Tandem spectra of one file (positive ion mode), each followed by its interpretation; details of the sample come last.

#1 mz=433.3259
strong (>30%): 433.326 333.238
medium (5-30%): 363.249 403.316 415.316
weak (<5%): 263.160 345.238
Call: Tentative formulas, best first: C25H46NaO4+ (100% of fragment height). Mass differences fit H2O to 415.316, CH2O to 403.316. tR 18.9 min.

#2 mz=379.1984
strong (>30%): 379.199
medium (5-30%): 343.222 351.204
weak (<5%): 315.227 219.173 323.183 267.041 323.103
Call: Fragments: 351.204 C19H33ClNaO2+, 343.222 C20H32NaO3+, 315.227 C19H32NaO2+. Best ion formula, uncertain: C20H33ClNaO3+. Estimated probability 0.57. tR 19.0 min.

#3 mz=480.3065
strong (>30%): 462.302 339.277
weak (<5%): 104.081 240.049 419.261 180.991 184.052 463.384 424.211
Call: Best ion formula, uncertain: C23H47NO7P+. This scan alone may not settle the call. tR 19.1 min.

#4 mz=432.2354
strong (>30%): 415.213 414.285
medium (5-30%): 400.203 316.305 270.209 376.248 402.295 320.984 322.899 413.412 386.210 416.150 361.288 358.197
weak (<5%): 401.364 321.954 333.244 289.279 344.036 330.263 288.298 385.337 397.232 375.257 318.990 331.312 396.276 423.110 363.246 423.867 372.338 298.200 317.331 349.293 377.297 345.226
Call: Best ion formula, uncertain: C24H34NO6+. This scan alone may not settle the call. tR 19.2 min.

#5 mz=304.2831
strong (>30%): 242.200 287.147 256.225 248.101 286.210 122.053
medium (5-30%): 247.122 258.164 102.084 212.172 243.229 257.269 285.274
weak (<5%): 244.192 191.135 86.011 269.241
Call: Best ion formula, uncertain: C17H38NO3+. Much of the strong signal is not assigned to this ion. tR 19.2 min.

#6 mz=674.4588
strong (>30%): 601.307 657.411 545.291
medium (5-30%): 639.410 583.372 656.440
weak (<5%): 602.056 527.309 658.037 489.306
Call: Best ion formula, uncertain: C39H64NO8+. This scan alone may not settle the call. Much of the strong signal is not assigned to this ion. tR 19.3 min.

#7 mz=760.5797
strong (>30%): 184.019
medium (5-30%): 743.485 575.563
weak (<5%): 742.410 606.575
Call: Best ion formula, uncertain: C42H83NO8P+. This scan alone may not settle the call. Much of the strong signal is not assigned to this ion. tR 19.3 min.

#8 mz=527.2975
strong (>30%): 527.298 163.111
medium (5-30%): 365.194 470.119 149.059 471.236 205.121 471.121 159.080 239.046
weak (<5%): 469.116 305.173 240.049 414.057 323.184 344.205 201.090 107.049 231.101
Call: Likely formula C31H42O7 ([M+H]+, ion C31H43O7+). Estimated probability 0.84. tR 19.4 min.
Ranked candidates: CC(C)(C)c1cc(CCC(=O)OCC2(COC(=O)CCc3ccc(O)c(C(C)(C)C)c3)COC2)ccc1O as [M+H]+ (in silico) (0.17); CC(C)(C)c1cc(CCC(=O)OCC(CO)(CO)COC(=O)CCc2ccc(O)c(C(C)(C)C)c2)ccc1O as [M+H-H2O]+ (0.10); other (0.73)

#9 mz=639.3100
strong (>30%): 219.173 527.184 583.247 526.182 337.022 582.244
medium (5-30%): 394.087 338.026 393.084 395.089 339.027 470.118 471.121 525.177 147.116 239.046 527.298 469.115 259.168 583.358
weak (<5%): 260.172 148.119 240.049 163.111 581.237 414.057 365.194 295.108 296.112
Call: Mass differences fit C4H8 to 583.247. By mass alone: 147.116 C11H15+. tR 19.4 min.

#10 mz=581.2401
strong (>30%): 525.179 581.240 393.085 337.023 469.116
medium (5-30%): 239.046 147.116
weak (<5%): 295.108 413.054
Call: Mass differences fit C4H8 to 525.179. By mass alone: 147.116 C11H15+. tR 19.4 min.

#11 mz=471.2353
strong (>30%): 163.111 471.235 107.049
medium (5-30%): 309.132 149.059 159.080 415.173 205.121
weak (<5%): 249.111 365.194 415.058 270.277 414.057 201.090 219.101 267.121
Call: Main product ions: 163.111 C11H15O+, 107.049 C7H7O+. Likely formula C27H34O7 ([M+H]+, ion C27H35O7+). Estimated probability 0.76. tR 19.4 min.
Ranked candidates for C27H34O7 [M+H]+: CC(C)(C)c1cc(CCC(=O)OCC2(COC(=O)CCc3ccc(O)cc3)COC2)ccc1O (in silico) (0.17); other (0.83)

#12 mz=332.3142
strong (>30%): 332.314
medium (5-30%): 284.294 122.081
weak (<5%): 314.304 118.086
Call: Main product ions: 314.304 C19H40NO2+, 284.294 C18H38NO+, 122.081 C4H12NO3+, 118.086 C5H12NO2+. Best ion formula, uncertain: C19H42NO3+. Estimated probability 0.62. tR 19.4 min.

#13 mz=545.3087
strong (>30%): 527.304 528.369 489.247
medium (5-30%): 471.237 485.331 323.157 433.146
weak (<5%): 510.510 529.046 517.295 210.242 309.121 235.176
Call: Best ion formula, uncertain: C31H45O8+. This ion alone may not settle the call. tR 19.5 min.

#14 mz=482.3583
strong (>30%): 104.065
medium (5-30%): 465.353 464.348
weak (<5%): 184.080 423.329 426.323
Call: Best ion formula, uncertain: C24H53NO6P+. Much of the strong signal is not assigned to this ion. tR 19.5 min.

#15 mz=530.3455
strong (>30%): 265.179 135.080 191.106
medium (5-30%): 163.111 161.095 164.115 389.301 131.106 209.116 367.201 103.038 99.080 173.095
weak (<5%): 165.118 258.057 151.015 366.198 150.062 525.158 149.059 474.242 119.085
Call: By mass alone: 163.111 C11H15O+, 135.080 C9H11O+, 131.106 C7H15O2+, 103.038 C4H7O3+, 99.080 C6H11O+. tR 19.5 min.

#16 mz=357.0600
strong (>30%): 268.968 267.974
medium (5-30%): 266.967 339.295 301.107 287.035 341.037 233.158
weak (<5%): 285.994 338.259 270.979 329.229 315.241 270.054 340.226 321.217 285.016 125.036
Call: Reads as inorganic or metal-containing ion. Estimated probability 0.80. tR 19.7 min.

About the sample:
Source: Homo sapiens
Mass spectrometer: LTQ Orbitrap Velos
Preparation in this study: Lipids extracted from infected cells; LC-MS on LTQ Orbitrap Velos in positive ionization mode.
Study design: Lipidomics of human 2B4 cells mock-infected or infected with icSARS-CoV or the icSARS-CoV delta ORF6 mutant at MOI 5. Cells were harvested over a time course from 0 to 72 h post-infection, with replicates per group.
This injection: method: lipidomics, positive ionization, LTQ Orbitrap Velos; strain: 2B4; material: cells; treatment: icSARS-CoV infection; dose: MOI 5; time: 36 h post-infection
Project: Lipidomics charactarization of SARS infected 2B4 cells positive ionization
Tags: proteomics
Repository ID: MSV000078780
